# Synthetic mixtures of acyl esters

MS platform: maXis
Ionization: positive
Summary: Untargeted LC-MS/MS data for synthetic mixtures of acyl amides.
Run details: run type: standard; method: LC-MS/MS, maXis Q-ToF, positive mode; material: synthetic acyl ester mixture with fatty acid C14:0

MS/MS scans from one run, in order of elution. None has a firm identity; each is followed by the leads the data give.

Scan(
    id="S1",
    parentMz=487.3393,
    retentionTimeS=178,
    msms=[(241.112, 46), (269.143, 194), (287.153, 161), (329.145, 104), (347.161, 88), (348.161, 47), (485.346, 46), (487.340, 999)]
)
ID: Tentative composition C28H48NaO5+. This ion alone may not settle the call.

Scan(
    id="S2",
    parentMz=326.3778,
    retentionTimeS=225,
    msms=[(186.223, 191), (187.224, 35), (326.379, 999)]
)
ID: Tentative composition C22H48N+. This scan alone may not settle the call.

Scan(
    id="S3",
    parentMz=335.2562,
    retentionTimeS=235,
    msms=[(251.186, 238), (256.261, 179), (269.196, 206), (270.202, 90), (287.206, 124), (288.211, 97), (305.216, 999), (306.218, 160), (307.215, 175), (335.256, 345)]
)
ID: The ion is C19H36NaO3+. This ion alone may not settle the call. Much of the strong signal is not assigned to this ion.

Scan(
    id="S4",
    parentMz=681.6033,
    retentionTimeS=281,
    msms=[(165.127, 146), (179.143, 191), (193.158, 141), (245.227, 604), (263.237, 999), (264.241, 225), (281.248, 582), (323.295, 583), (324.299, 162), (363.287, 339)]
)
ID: The ion is C42H81O6+.

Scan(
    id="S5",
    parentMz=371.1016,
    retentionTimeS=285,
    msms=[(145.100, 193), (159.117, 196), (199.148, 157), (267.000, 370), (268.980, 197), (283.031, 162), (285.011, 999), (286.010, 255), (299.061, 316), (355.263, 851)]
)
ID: Low-mass fragments fit 159.117 C12H15+.

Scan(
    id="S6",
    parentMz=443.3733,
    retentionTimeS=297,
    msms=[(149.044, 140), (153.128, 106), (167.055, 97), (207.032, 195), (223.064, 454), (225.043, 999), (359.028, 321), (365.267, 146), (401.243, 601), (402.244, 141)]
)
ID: Tentative composition C26H51O5+. This scan alone may not settle the call. Much of the strong signal is not assigned to this ion.

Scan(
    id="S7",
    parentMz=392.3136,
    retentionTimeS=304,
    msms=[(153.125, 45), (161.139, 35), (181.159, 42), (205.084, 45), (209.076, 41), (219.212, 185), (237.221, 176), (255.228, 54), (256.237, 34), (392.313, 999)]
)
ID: The ion is C22H43NNaO3+. This ion alone may not settle the call.

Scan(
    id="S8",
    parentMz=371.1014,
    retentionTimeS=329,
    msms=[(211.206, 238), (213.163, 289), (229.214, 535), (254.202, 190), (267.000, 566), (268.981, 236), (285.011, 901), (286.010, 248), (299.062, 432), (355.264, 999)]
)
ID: Not annotated.

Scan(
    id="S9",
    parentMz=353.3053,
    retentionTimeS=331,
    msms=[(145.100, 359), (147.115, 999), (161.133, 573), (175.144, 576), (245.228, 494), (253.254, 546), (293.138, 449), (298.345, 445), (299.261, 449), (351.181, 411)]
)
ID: Tentative composition C22H41O3+. This ion alone may not settle the call. Much of the strong signal is not assigned to this ion.

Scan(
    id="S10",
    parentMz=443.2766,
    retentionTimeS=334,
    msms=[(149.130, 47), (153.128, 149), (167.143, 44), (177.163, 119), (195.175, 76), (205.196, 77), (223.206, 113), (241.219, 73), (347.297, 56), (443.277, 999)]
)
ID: Low-mass fragments fit 167.143 C11H19O+, 153.128 C10H17O+.

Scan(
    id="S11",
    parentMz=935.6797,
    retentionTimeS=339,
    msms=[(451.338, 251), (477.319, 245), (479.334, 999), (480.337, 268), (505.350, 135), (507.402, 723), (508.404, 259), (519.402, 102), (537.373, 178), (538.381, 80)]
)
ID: Tentative composition C52H96NaO12+. This ion alone may not settle the call. Estimated probability 0.59.
Assigned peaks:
  451.338 C25H48NaO5+
  477.319 C26H46NaO6+
  479.334 C26H48NaO6+
  505.350 C28H50NaO6+
  507.402 C29H56NaO5+
  519.402 C30H56NaO5+

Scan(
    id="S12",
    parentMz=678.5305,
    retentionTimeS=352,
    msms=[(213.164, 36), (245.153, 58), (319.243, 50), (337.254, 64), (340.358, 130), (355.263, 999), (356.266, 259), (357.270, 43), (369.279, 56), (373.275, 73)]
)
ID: Tentative composition C40H72NO7+. This ion alone may not settle the call. Estimated probability 0.63.
Assigned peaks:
  245.153 C16H21O2+
  340.358 C22H46NO+
  355.263 C24H35O2+
  369.279 C25H37O2+

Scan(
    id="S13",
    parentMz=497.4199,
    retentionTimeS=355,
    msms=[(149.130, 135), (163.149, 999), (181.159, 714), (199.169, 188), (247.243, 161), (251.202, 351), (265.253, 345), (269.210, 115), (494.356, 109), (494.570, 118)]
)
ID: Tentative composition C30H57O5+. Estimated probability 0.54.
Assigned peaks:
  163.149 C12H19+
  181.159 C12H21O+
  199.169 C12H23O2+
  265.253 C18H33O+
  269.210 C16H29O3+

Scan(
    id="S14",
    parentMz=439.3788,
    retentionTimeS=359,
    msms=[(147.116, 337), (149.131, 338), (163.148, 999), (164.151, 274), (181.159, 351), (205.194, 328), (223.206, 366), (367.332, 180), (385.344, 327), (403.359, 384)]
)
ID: [M+H]+ of C27H50O4; probably C=CCCCCCCCCCC(=O)OCCCCCCCCCCCCCCC(=O)O or a near isomer. Class: Fatty Acyls. Estimated probability 0.87.
Chance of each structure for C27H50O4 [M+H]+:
  0.43 C=CCCCCCCCCCC(=O)OCCCCCCCCCCCCCCC(=O)O
  0.11 15-[(Z)-dodec-5-enoyl]oxypentadecanoic acid, CCCCCCC=CCCCC(=O)OCCCCCCCCCCCCCCC(=O)O
  0.04 7-[(Z)-pentadec-9-enoyl]oxydodecanoic acid, CCCCCC=CCCCCCCCC(=O)OC(CCCCC)CCCCCC(=O)O
  0.42 not listed
Assigned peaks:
  147.116 C11H15+
  149.131 C11H17+
  163.148 C12H19+
  181.159 C12H21O+
  223.206 C15H27O+

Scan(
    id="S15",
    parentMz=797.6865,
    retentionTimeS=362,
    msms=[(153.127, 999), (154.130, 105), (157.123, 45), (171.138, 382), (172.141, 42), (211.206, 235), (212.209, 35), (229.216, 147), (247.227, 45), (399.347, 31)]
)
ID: [2M+H]+ of C24H46O4; a weak lead is 3-hydroxy decanoic acid-C14:0, CCCCCCCCCCCCCC(=O)OC(CCCCCCC)CC(=O)O or something close to it. This ion alone may not settle the call. Estimated probability 0.61.
Assigned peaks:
  153.127 C10H17O+
  157.123 C9H17O2+
  171.138 C10H19O2+
  211.206 C14H27O+
  229.216 C14H29O2+
  247.227 C14H31O3+

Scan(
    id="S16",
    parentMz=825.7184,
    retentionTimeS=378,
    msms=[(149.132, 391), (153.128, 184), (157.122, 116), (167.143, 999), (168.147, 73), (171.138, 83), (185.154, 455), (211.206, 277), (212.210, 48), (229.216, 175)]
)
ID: Tentative composition C50H97O8+. Estimated probability 0.52.
Assigned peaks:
  149.132 C11H17+
  153.128 C10H17O+
  157.122 C9H17O2+
  167.143 C11H19O+
  171.138 C10H19O2+
  185.154 C11H21O2+
  211.206 C14H27O+
  229.216 C14H29O2+

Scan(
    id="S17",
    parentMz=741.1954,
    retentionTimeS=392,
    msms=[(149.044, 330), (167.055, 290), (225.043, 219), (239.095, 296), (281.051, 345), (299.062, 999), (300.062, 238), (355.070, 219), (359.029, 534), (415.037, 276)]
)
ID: Low-mass fragments fit 149.044 C5H9O5+.

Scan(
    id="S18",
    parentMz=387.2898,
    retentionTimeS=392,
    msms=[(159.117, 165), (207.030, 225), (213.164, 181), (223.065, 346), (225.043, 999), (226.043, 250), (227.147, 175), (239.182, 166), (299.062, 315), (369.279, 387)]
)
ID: The ion is C25H39O3+. Much of the strong signal is not assigned to this ion.

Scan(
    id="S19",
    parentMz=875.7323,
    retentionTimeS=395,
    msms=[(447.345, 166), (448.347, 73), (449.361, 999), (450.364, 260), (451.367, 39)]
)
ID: Tentative composition C52H100NaO8+. This ion alone may not settle the call. Estimated probability 0.54.
Assigned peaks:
  447.345 C26H48NaO4+
  449.361 C26H50NaO4+

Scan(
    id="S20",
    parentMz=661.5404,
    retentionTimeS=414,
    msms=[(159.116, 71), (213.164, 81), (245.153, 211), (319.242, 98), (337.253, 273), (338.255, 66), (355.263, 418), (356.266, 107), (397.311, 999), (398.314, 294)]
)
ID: The ion is C41H73O6+. Much of the strong signal is not assigned to this ion.

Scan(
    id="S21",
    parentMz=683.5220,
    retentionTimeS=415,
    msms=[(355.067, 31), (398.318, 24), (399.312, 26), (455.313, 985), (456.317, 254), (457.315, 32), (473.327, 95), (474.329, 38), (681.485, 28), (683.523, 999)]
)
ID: [M+Na]+ of C41H72O6; probably cholic acid-C17:0, CCCCCCCCCCCCCCCCC(=O)OC1CCC2(C)C(C1)CC(O)C1C2CC(O)C2(C)C(C(C)CCC(=O)O)CCC12 or a near isomer. This ion alone may not settle the call. Estimated probability 0.71.
Assigned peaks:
  455.313 C27H44NaO4+
  473.327 C29H45O5+
  683.523 C41H72NaO6+ precursor

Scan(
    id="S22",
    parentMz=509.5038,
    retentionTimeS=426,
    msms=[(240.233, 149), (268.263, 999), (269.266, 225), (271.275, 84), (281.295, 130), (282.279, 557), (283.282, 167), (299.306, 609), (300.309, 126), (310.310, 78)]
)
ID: Ion C32H65N2O2+, likely [M+H]+ of C32H64N2O2; structure open. This scan alone may not settle the call. Estimated probability 0.78.
Assigned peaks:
  240.233 C15H30NO+
  268.263 C17H34NO+
  281.295 C18H37N2+
  282.279 C18H36NO+
  299.306 C18H39N2O+
  310.310 C20H40NO+

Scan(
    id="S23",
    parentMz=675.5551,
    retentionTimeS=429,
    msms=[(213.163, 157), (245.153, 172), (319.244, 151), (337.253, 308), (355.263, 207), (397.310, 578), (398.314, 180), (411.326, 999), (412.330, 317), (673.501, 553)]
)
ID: No annotation.

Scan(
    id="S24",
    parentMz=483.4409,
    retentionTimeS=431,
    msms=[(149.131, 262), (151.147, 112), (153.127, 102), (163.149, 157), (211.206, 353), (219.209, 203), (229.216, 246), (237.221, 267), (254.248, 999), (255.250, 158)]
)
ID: The ion is C30H59O4+. Class: Fatty Acyls. Estimated probability 0.99.
Assigned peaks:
  149.131 C11H17+
  151.147 C11H19+
  153.127 C10H17O+
  163.149 C12H19+
  211.206 C14H27O+
  229.216 C14H29O2+
  237.221 C16H29O+

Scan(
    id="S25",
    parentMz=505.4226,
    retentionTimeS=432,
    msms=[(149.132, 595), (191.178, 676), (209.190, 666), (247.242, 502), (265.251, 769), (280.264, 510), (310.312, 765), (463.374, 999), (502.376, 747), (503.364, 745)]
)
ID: The ion is C30H58NaO4+. This ion alone may not settle the call.

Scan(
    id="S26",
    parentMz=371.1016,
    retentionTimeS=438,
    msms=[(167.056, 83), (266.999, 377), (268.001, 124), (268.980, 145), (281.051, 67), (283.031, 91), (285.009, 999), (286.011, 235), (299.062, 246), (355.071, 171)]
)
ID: Likely siloxane background ion. Estimated probability 0.95.

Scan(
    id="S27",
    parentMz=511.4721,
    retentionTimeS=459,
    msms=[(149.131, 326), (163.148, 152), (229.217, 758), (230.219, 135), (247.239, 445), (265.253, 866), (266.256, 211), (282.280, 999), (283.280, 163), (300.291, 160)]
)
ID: The ion is C32H63O4+.

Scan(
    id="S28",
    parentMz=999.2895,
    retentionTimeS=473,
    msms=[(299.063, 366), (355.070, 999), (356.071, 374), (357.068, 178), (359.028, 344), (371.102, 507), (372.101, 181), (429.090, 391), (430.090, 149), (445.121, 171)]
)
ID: Likely siloxane background ion. Estimated probability 0.95.

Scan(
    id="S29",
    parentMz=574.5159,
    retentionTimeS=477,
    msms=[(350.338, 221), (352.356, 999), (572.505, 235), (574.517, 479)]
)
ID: Tentative composition C35H69NNaO3+. This ion alone may not settle the call. Estimated probability 0.51.
Assigned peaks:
  350.338 C21H45NNaO+
  352.356 C23H46NO+
  574.517 C35H69NNaO3+ precursor

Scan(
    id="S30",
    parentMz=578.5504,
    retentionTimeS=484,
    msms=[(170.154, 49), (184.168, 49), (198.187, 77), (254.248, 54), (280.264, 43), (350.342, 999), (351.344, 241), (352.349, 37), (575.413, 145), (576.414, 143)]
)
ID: Ranked ion formulas (unconfirmed): C37H72NO3+, score 0.48.

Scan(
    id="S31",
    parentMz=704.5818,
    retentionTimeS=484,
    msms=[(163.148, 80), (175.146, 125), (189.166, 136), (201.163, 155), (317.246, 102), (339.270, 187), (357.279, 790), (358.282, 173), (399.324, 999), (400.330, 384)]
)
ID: Low-mass fragments fit 163.148 C12H19+.

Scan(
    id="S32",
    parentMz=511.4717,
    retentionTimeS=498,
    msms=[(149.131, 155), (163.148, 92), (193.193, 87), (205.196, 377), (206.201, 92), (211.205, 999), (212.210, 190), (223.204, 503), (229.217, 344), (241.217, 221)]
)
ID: Tentative composition C32H63O4+. This scan alone may not settle the call. Estimated probability 0.82.
Assigned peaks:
  163.148 C12H19+
  211.205 C14H27O+
  229.217 C14H29O2+
  241.217 C15H29O2+

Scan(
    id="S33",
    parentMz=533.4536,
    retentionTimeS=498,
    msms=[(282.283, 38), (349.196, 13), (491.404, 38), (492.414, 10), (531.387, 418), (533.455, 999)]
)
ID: Tentative composition C32H62NaO4+. This ion alone may not settle the call.

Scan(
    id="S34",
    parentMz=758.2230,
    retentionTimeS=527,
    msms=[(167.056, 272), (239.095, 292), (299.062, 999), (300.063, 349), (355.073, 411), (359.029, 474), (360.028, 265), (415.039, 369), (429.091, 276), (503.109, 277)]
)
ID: No annotation.
